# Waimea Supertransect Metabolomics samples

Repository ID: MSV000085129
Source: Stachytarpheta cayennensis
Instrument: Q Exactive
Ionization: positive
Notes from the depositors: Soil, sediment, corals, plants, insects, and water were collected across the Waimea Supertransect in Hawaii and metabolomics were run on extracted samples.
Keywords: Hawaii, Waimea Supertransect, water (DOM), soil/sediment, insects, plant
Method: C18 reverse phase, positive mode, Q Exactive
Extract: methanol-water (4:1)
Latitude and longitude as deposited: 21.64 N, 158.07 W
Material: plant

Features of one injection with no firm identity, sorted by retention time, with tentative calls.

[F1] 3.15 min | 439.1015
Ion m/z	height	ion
439.102	100	C17H20N4O8P+ (precursor)
421.091	24	C17H18N4O7P+ (H2O lost)
403.083	3	C17H16N4O6P+ (2 H2O lost)
397.079	4
396.095	20
359.134	11
351.072	3	C10H16N4O8P+ (C7H4 lost)
341.124	21	C17H17N4O4+ (H3PO4 lost)
334.096	5	C15H17N3O4P+ (C2H3NO4 lost)
323.115	9
298.119	3	C16H16N3O3+ (CH4NO5P lost)
280.932	2
252.113	3
243.088	18
224.119	4	C14H14N3+
216.077	3
211.145	3
184.073	4
172.087	3	C10H10N3+
110.887	2
104.107	5	C5H14NO+
99.044	7	C5H7O2+
98.985	6	H4O4P+
86.097	2	C5H12N+
81.034	9	C5H5O+
Call: Ion C17H20N4O8P+, likely [M+H]+ of C17H19N4O8P; structure open.
Ranked candidates for C17H19N4O8P [M+H]+: Cc1cc2nc3c(O)nc(=O)nc-3n(CC(O)C(O)C3COP(=O)(O)O3)c2cc1C 14%; none of these 86%

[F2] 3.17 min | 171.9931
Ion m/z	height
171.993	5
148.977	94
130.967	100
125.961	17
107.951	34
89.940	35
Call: Likely inorganic or metal-containing ion.

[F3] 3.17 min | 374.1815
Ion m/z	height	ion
339.143	19
321.133	33	C17H21O6+ (2 H2O + NH3 lost)
303.123	7	C17H19O5+ (H9NO3 lost)
293.139	8	C16H21O5+ (CH7NO3 lost)
275.128	7	C16H19O4+ (CH9NO4 lost)
267.084	6
255.087	8	C12H15O6+ (C5H13NO2 lost)
215.055	8	C9H11O6+ (C8H17NO2 lost)
205.086	6	C12H13O3+ (C5H15NO5 lost)
191.106	7
177.055	7	C10H9O3+ (C7H19NO5 lost)
177.040	7	C6H9O6+ (C11H19NO2 lost)
163.112	51	C11H15O+
149.096	14	C10H13O+
145.101	68	C11H13+
135.117	21	C10H15+
131.086	8	C10H11+
129.070	6	C10H9+
121.102	10	C9H13+
117.070	13	C9H9+
107.086	13	C8H11+
105.070	27	C8H9+
95.013	8	C5H3O2+
93.070	82	C7H9+
91.055	21	C7H7+
83.050	100	C5H7O+
81.070	9	C6H9+
79.055	10	C6H7+
Call: Ion C17H28NO8+, likely [M+NH4]+ of C17H24O8; structure open. A better scan would help confirm this.

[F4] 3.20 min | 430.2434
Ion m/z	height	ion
430.243	30	C21H36NO8+ (precursor)
242.139	5	C12H20NO4+ (C9H16O4 lost)
216.123	100	C10H18NO4+
176.092	4	C7H14NO4+
159.065	24	C7H11O4+ (piece *CCOC(=O)CCC(=O)OC)
123.117	20	C9H15+
115.039	10	C5H7O3+ (piece *C(=O)CCC(=O)OC)
102.092	7	C5H12NO+
99.045	7	C5H7O2+
84.082	7	C5H10N+ tetrahydropyridinium (piperidine type)
81.070	9	C6H9+
Call: Likely COC(=O)CCC(=O)OCCN1C(C)(C)CC(OC(=O)CCC(=O)OC)CC1(C)C (C21H35NO8, [M+H]+). Likely class: Carboxylic acids and derivatives.
Ranked candidates for C21H35NO8 [M+H]+: COC(=O)CCC(=O)OCCN1C(C)(C)CC(OC(=O)CCC(=O)OC)CC1(C)C 77%; none of these 23%

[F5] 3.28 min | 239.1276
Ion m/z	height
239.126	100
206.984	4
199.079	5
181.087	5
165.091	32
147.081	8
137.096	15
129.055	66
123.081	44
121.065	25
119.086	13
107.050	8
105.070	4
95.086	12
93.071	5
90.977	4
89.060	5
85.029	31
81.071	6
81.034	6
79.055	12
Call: Candidate ion formulas, none certain: C13H19O4+, score 0.76. The first would be C13H18O4 as [M+H]+. If C13H19O4+: fragments: 181.087 C10H13O3+, 165.091 C10H13O2+, 147.081 C10H11O+, 137.096 C9H13O+, 129.055 C6H9O3+, 123.081 C8H11O+, 121.065 C8H9O+, 119.086 C9H11+, 107.050 C7H7O+, 105.070 C8H9+, 95.086 C7H11+, 93.071 C7H9+, 89.060 C4H9O2+, 85.029 C4H5O2+, 81.071 C6H9+, 81.034 C5H5O+, 79.055 C6H7+. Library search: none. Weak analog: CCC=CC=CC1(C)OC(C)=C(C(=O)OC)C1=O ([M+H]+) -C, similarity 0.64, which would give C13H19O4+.

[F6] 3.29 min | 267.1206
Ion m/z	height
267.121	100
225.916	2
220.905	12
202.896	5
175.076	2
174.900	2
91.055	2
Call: Likely inorganic or metal-containing ion. A better scan would help confirm this.

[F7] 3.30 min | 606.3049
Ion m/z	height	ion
606.304	26	C28H49NO11P+ (precursor)
588.292	5
184.073	100	C5H15NO4P+
125.000	7	C2H6O4P+
104.107	91	C5H14NO+
86.097	23	C5H12N+
Call: Best ion formula, uncertain: C28H49NO11P+.

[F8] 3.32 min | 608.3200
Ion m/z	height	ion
608.318	4	C28H51NO11P+ (precursor)
590.310	15	C28H49NO10P+ (H2O lost)
572.298	15	C28H47NO9P+ (2 H2O lost)
424.175	4	C17H31NO9P+ (C11H20O2 lost)
184.073	100	C5H15NO4P+
125.000	6	C2H6O4P+
104.107	79	C5H14NO+
86.097	20	C5H12N+
Call: Ion C28H51NO11P+, likely [M+H]+ of C28H50NO11P; structure open. This ion alone may not settle the call.
